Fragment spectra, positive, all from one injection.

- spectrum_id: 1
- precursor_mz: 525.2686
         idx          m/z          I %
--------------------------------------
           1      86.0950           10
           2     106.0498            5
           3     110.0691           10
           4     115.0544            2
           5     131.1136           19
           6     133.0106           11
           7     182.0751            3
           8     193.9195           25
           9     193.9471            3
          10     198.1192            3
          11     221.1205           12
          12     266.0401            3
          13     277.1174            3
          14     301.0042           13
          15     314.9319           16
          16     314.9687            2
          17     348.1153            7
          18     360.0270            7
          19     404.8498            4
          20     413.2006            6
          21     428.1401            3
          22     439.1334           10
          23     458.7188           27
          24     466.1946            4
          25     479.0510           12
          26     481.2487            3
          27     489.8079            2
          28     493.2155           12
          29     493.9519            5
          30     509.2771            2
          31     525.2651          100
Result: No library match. No formula scored well. Neutral losses: C3H9N to 466.1946. Low-mass fragments fit 115.0544 C9H7+, 106.0498 C3H8NO3+. tR 363 s.

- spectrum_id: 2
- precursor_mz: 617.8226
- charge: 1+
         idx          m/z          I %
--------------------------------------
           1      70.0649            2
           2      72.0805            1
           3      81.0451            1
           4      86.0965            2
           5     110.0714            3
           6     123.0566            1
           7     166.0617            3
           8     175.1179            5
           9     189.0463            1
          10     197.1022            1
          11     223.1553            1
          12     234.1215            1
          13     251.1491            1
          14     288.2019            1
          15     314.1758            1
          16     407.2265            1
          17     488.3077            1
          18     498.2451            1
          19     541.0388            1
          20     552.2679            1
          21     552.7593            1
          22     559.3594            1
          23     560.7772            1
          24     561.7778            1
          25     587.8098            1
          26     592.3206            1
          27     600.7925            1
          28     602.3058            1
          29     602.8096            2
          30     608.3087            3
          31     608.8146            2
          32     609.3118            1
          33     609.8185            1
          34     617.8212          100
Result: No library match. No formula scored well. Neutral losses: NH3 to 600.7925, CH2O to 587.8098. Low-mass fragments fit 86.0965 C5H12N+, 81.0451 C4H5N2+, 72.0805 C4H10N+, 70.0649 C4H8N+. Often a marker: 86.0965 (leucine or isoleucine immonium), 70.0649 (proline immonium); isomers are possible. tR 361 s.

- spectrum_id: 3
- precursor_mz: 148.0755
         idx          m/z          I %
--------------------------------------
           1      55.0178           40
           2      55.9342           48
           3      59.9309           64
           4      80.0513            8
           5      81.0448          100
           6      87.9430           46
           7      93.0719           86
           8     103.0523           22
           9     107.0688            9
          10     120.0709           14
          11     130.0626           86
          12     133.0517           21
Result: Ion C9H10NO+, likely [M+H]+ of C9H9NO; structure open. Much of the strong signal is not assigned to this ion. tR 360 s.

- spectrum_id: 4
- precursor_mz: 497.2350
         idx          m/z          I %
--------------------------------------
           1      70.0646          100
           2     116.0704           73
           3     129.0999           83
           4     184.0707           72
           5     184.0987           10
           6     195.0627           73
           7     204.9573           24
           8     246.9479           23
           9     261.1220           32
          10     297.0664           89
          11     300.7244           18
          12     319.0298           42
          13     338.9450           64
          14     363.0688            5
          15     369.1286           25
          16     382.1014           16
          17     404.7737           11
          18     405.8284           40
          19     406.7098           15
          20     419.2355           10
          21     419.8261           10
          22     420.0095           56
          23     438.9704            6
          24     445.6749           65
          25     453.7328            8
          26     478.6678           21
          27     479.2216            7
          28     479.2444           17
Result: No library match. No formula scored well. Low-mass fragments fit 116.0704 C5H10NO2+, 70.0646 C4H8N+. Often a marker: 70.0646 (proline immonium); isomers are possible. tR 364 s.

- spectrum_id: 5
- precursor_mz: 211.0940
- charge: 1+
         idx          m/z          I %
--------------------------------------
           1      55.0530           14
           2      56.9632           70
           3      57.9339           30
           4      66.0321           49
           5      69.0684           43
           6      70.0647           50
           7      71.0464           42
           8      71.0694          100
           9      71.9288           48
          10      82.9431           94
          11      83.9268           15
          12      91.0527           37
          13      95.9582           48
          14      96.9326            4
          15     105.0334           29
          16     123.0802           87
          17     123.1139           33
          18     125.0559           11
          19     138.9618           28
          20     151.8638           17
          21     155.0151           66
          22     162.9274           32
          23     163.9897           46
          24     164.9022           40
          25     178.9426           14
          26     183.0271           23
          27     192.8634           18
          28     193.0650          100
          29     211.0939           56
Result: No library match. No formula scored well. Low-mass fragments fit 70.0647 C4H8N+, 55.0530 C4H7+. Often a marker: 70.0647 (proline immonium); isomers are possible. tR 370 s.

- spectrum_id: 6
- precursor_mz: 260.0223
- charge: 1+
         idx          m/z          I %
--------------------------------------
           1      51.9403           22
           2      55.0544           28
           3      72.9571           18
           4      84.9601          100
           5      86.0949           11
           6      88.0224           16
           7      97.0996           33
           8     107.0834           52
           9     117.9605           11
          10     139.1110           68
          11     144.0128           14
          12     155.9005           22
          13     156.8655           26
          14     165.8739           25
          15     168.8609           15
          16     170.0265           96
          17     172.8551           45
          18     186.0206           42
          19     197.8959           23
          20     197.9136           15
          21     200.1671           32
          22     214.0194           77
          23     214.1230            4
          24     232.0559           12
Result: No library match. Formula candidates: C11H12Cl2NO2+, score 0.15. Neutral losses: C2H2O3 to 186.0206. Low-mass fragments fit 55.0544 C4H7+. tR 368 s.

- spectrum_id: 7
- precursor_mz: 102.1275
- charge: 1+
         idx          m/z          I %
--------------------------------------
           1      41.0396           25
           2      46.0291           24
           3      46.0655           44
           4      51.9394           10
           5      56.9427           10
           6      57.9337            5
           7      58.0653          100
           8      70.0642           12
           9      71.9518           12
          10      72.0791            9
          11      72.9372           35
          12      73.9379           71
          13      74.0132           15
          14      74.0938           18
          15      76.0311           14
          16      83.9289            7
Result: Best ion formula, uncertain: C6H16N+. This spectrum alone may not be enough to confirm it. Much of the strong signal is not assigned to this ion. tR 365 s.

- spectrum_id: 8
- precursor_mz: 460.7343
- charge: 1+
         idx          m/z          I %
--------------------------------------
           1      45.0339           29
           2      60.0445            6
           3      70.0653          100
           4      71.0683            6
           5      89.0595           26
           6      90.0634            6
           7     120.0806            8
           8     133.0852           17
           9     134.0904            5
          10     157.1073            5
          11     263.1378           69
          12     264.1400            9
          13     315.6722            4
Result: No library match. No formula scored well. Low-mass fragments fit 120.0806 C8H10N+, 89.0595 C4H9O2+, 70.0653 C4H8N+, 60.0445 C2H6NO+, 45.0339 C2H5O+. Often a marker: 89.0595 (polyethylene glycol unit), 70.0653 (proline immonium); isomers are possible. tR 360 s.

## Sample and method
Species: Homo sapiens
Acquired on: 6545 Q-TOF LC/MS
Study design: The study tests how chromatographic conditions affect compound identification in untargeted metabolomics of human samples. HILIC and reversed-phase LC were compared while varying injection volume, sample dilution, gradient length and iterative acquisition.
Method: reversed-phase LC
Dose: 5 uL injection
Dataset: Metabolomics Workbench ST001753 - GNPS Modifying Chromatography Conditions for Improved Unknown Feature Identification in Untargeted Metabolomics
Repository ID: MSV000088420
